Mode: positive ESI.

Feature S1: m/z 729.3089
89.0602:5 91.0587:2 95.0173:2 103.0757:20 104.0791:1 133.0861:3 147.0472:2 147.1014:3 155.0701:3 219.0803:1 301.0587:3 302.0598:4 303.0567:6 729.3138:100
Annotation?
Fragments with one fitting formula: 103.0757 C5H11O2+, 89.0602 C4H9O2+. Commonly read as 89.0602 (polyethylene glycol unit), though other structures fit. Elutes at 7.7 min.

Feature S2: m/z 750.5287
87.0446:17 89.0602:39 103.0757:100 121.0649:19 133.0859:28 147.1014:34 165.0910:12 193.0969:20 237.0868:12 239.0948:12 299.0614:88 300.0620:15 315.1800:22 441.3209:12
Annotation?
Fragments with one fitting formula: 103.0757 C5H11O2+, 89.0602 C4H9O2+, 87.0446 C4H7O2+. Commonly read as 89.0602 (polyethylene glycol unit), though other structures fit. Elutes at 7.7 min.

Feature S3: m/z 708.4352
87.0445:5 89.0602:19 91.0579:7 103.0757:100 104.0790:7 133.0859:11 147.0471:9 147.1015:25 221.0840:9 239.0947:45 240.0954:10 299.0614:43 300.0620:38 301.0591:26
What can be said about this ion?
Fragments with one fitting formula: 103.0757 C5H11O2+, 89.0602 C4H9O2+, 87.0445 C4H7O2+. Commonly read as 89.0602 (polyethylene glycol unit), though other structures fit. Elutes at 7.7 min.

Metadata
Sample origin: Homo sapiens
Mass spectrometer: Q Exactive
Study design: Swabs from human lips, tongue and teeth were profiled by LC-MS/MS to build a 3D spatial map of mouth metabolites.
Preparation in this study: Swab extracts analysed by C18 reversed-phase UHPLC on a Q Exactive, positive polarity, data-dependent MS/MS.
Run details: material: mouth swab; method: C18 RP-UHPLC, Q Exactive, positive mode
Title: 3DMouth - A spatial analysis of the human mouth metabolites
